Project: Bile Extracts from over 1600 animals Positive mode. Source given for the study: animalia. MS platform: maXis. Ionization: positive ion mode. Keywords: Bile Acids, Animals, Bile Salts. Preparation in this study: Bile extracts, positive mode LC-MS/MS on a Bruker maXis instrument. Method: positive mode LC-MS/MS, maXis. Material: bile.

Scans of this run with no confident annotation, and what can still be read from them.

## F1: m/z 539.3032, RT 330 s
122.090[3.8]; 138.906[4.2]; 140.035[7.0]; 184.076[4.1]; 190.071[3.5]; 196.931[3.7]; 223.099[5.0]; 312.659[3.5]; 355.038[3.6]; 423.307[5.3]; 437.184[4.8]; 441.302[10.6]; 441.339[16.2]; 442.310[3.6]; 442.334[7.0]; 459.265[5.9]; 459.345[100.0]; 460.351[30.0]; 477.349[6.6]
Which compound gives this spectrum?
The ion is C27H48NaO7S+. A better scan would help confirm this.

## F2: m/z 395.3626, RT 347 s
107.088[2.7]; 110.069[3.3]; 111.073[2.7]; 122.101[3.4]; 142.900[3.2]; 163.151[5.7]; 167.022[3.5]; 180.171[6.0]; 184.915[3.6]; 195.016[3.1]; 197.156[6.4]; 197.201[100.0] C12H25N2+; 198.204[20.0]; 199.201[3.1]; 222.010[2.7]; 252.943[3.1]; 310.928[3.4]; 329.150[4.1]; 377.287[4.4]; 377.347[28.3]; 378.349[10.8]; 395.363[33.0] C24H47N2O2+ precursor
Which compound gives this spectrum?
Ion formula probably C24H47N2O2+. A better scan would help confirm this. Estimated probability 0.75.
Structure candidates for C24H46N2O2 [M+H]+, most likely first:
  1,14-diazacyclohexacosane-2,15-dione, O=C1CCCCCCCCCCCNC(=O)CCCCCCCCCCCN1 (25%)
  not listed (75%)

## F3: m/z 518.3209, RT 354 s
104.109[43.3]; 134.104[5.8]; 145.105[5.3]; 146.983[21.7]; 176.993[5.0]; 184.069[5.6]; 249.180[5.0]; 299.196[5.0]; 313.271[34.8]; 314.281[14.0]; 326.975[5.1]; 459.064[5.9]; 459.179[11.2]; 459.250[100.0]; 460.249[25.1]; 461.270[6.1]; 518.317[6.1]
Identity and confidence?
The ion is C24H50NNaO7P+. A better scan would help confirm this.

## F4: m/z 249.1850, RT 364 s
109.103[4.0]; 133.968[4.1]; 137.062[25.7]; 142.983[4.0]; 163.114[4.7]; 166.986[4.1]; 170.063[4.4]; 175.108[7.8]; 191.109[5.2]; 193.048[6.0]; 193.121[100.0] C12H17O2+ (C4H8 lost); 194.128[19.9] C12H18O2+•; 249.184[16.1] C16H25O2+ precursor
What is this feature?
Ion formula probably C16H25O2+. A better scan would help confirm this. Estimated probability 0.88.
Structure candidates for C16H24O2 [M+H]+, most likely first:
  3',5'-Bis(tert-butyl)-4'-hydroxyacetophenone, CC(=O)c1cc(C(C)(C)C)c(O)c(C(C)(C)C)c1 (27%)
  not listed (73%)

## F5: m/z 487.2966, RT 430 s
252.158[2.3]; 262.997[2.4]; 263.045[48.9] C13H12O4P+; 264.048[8.1]; 304.068[2.7]; 319.057[13.5]; 319.110[80.5]; 320.110[16.6]; 321.137[2.4]; 321.169[2.5]; 337.108[4.0]; 352.923[2.3]; 353.249[3.9]; 353.276[3.8]; 375.063[3.5]; 375.169[100.0] C21H28O4P+; 376.153[15.0]; 376.174[17.9]; 377.167[3.6]; 378.204[2.4]; 416.185[2.6]; 431.230[11.5] C25H36O4P+ (C4H8 lost); 432.246[2.4]
What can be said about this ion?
[M+H]+ of C29H43O4P; best candidate, uncertain: CC(C)(C)c1cc2c(c(C(C)(C)C)c1)OP(=O)(O)Oc1c(cc(C(C)(C)C)cc1C(C)(C)C)C2. A better scan would help confirm this. Estimated probability 0.52.
Structure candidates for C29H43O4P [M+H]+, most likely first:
  CC(C)(C)c1cc2c(c(C(C)(C)C)c1)OP(=O)(O)Oc1c(cc(C(C)(C)C)cc1C(C)(C)C)C2 (52%)
  not listed (48%)

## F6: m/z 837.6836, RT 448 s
125.003[6.8]; 126.055[5.7] C6H8NO2+; 134.997[6.4]; 140.071[5.5]; 146.960[9.8]; 146.980[13.5]; 184.072[100.0] C5H15NO4P+; 185.082[7.4]; 204.081[7.9] C15H10N+; 207.997[7.0]; 222.008[6.1]; 226.954[11.8]; 270.979[7.6]; 315.271[6.8]; 370.922[6.0]; 421.214[7.2]; 472.769[6.1]; 481.184[5.7]; 494.334[5.5] C28H49NO4P+; 504.340[5.8] C26H51NO6P+; 543.910[6.0]; 652.597[7.7] C44H78NO2+; 653.588[12.5]; 654.578[12.4] C43H76NO3+; 654.625[22.1]; 655.612[15.4]; 708.522[5.6]; 776.603[6.4]; 778.464[5.6]; 778.607[35.5] C46H85NO6P+ (C3H9N lost); 778.909[6.5]; 779.569[13.3]; 779.626[13.5] C47H88O6P+ (C2H6N2 lost); 837.682[13.9] C49H94N2O6P+ precursor
Annotation?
Ion C49H94N2O6P+, likely [M+H]+ of C49H93N2O6P; structure open. Estimated probability 0.75.

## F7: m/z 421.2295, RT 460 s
120.964[2.5]; 141.083[3.3]; 146.981[76.3] C2H5NaO4P+; 147.977[2.2]; 155.004[2.9]; 164.948[2.8]; 164.986[5.2]; 177.991[2.1]; 203.042[27.3] C6H13NaO4P+; 204.051[2.7]; 221.053[61.3] C6H15NaO5P+; 222.061[6.6]; 241.175[3.0]; 277.127[2.3]; 321.009[4.5]; 321.139[100.0]; 322.100[3.6]; 322.148[7.7]; 323.135[3.1]; 359.253[2.9]; 421.230[99.4] C18H39NaO7P+ precursor
What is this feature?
Ion C18H39NaO7P+, likely [M+Na]+ of C18H39O7P; structure open. Estimated probability 0.99.
Structure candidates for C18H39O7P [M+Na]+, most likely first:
  Tri(butoxyethyl)phosphate, CCCCOCCOP(=O)(OCCOCCCC)OCCOCCCC (17%)
  not listed (83%)

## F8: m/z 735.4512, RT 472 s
134.999[7.0]; 146.981[5.6]; 184.072[100.0]; 185.072[5.9]; 200.958[8.3]; 217.090[7.6]; 270.975[9.8] C8H9KO6P+; 326.886[4.6]; 421.186[9.5]; 421.226[17.0]; 422.244[5.1]; 733.417[5.6]; 735.447[67.0] C38H69KN2O7P+ precursor
Best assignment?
A weak lead: SM 33:5;O3, C38H69N2O7P, [M+K]+. Estimated probability 0.50.

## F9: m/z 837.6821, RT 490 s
135.005[14.1]; 146.982[29.7] C4H4O4P+; 169.104[7.5]; 184.073[100.0]; 185.073[6.0]; 186.076[8.4]; 189.988[5.6] C5H5NO5P+; 200.946[6.3]; 207.996[10.9] C3H8NNaO6P+; 226.952[17.2]; 294.938[5.4]; 302.941[6.0]; 310.891[5.5]; 421.235[10.1]; 463.230[4.9]; 501.048[4.9]; 559.504[4.8]; 652.540[6.4]; 652.614[14.4]; 653.528[11.4] C36H75N2NaO4P+; 653.618[6.2]; 654.423[8.9]; 654.612[34.0]; 655.566[11.7]; 655.622[17.2]; 656.597[6.0]; 747.500[7.9]; 777.459[5.5]; 777.557[6.0]; 778.481[6.6]; 778.600[50.7] C44H86NNaO6P+ (C3H9N lost); 779.543[6.5]; 779.591[14.8]; 834.529[5.5]; 835.650[8.4]; 837.674[19.3] C47H95N2NaO6P+ precursor
Which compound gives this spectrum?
Ion formula probably C47H95N2NaO6P+. A better scan would help confirm this. Estimated probability 0.71.

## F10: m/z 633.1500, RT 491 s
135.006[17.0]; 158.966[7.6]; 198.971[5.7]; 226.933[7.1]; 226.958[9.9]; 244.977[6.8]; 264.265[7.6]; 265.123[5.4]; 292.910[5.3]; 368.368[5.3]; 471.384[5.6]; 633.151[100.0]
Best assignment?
Likely siloxane background ion. A better scan would help confirm this. Estimated probability 0.85.

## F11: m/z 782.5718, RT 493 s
135.004[8.2]; 146.983[38.6] C4H4O4P+; 163.150[3.6]; 164.938[3.5]; 164.988[3.4]; 184.072[100.0] C5H15NO4P+; 185.077[4.3]; 200.951[9.7]; 221.140[3.4]; 226.953[12.1]; 270.985[4.4]; 294.935[3.0]; 310.919[4.9]; 326.271[4.6]; 380.813[3.1]; 393.303[5.9]; 395.350[4.0]; 413.273[4.3]; 414.274[4.9]; 421.232[5.2] C20H38O7P+; 438.184[3.9]; 577.525[5.4] C34H74O4P+; 597.485[4.1]; 599.498[8.5] C39H67O4+; 601.481[3.1]; 723.458[3.1]; 724.448[4.1]; 724.490[3.8]; 780.506[5.4]; 780.586[3.6]
Which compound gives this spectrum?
A weak lead: PC 36:4, C44H80NO8P, [M+H]+. A better scan would help confirm this. Estimated probability 0.64.

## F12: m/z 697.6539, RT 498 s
133.002[4.9]; 135.002[8.6]; 158.965[7.3]; 200.962[8.7]; 216.924[6.4]; 218.924[5.1]; 226.952[10.6]; 229.039[4.9]; 232.902[6.5]; 252.842[5.1]; 260.861[4.6]; 289.001[5.3]; 321.146[4.7]; 328.300[5.6] C23H38N+; 356.976[4.9]; 359.144[29.8]; 360.149[5.6]; 360.324[100.0]; 361.328[30.9]; 362.330[7.9]; 363.305[4.8]; 365.143[8.7]; 421.224[5.1]
Identity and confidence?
Ion formula probably C44H86N2NaO2+. This ion alone may not settle the call. Estimated probability 0.90.

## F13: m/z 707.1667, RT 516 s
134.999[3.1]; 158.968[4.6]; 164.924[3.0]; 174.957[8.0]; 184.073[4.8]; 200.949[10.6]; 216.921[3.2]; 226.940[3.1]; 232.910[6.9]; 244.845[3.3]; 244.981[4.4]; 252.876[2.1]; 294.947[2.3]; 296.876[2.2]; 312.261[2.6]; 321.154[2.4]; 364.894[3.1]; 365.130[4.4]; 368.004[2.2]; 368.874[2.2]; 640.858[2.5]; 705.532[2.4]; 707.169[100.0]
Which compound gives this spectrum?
Likely siloxane background ion. A better scan would help confirm this. Estimated probability 0.93.

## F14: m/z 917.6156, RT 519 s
135.000[7.4]; 149.059[9.9] C9H9O2+; 200.952[9.2]; 216.919[11.4]; 219.168[11.4]; 226.943[8.6]; 259.098[6.3]; 259.169[36.9] C17H23O2+; 267.116[8.1] C21H15+; 336.924[12.2]; 415.111[13.1]; 415.173[100.0] C23H27O7+; 416.181[19.1] C23H28O7+•; 417.171[6.6] C19H29O10+; 471.160[8.0] C25H27O9+; 471.234[88.4] C27H35O7+; 472.233[29.5]; 473.229[6.8] C30H33O5+; 527.205[11.9]; 527.296[75.0] C31H43O7+; 528.306[26.8] C31H44O7+•; 529.287[6.6]; 563.203[21.0]; 563.242[14.6]; 581.235[20.4] C32H37O10+; 582.244[10.4] C32H38O10+•; 583.368[9.5]; 619.255[7.9]; 619.303[11.7]; 637.316[7.4]; 675.339[12.7]; 676.387[8.1]; 731.385[10.1]; 731.422[11.2]; 732.419[9.0]; 733.423[6.2] C44H61O9+
Best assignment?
Ion formula probably C56H85O10+. Estimated probability 0.55.
Structure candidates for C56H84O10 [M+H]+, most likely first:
  CC(C)(C)c1cc(CCC(=O)OCC(CO)(COC(=O)CCc2cc(C(C)(C)C)c(O)c(C(C)(C)C)c2)COC(=O)CCc2cc(C(C)(C)C)c(O)c(C(C)(C)C)c2)cc(C(C)(C)C)c1O (47%)
  not listed (53%)

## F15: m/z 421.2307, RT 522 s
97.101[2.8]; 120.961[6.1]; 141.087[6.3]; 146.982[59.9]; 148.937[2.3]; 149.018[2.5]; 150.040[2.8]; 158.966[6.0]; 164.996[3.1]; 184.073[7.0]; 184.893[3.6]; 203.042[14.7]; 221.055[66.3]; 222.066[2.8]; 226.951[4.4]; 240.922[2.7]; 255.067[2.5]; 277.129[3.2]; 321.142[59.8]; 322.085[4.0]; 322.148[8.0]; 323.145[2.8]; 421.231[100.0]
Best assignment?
Ion C18H39NaO7P+, likely [M+Na]+ of C18H39O7P; structure open.

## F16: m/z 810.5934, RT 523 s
95.088[2.2]; 109.094[3.2]; 146.981[40.8]; 147.973[2.2]; 184.009[2.9]; 184.072[100.0] C5H15NO4P+; 200.953[8.4]; 207.999[7.8] C5H7NO6P+; 216.919[13.3]; 218.915[4.6]; 226.944[4.4]; 247.246[3.5]; 265.251[3.1]; 270.968[4.0]; 332.844[2.2]; 336.925[5.7]; 421.233[2.8]; 467.246[4.7]; 472.890[2.6]; 506.370[2.6]; 603.535[4.5] C39H71O4+; 605.550[14.3]; 606.569[2.5]; 625.524[5.0]; 626.530[2.8]; 627.385[2.5]; 627.530[13.5] C41H71O4+; 628.534[4.5]; 629.500[4.9] C40H70O3P+; 749.518[3.1]; 750.552[4.0]; 751.412[2.7]; 751.534[11.2]; 752.535[7.7]; 753.509[4.1]; 810.591[10.6] C46H85NO8P+ precursor
What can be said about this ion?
Probably PC 38:4, C46H84NO8P, as [M+H]+. Estimated probability 0.76.
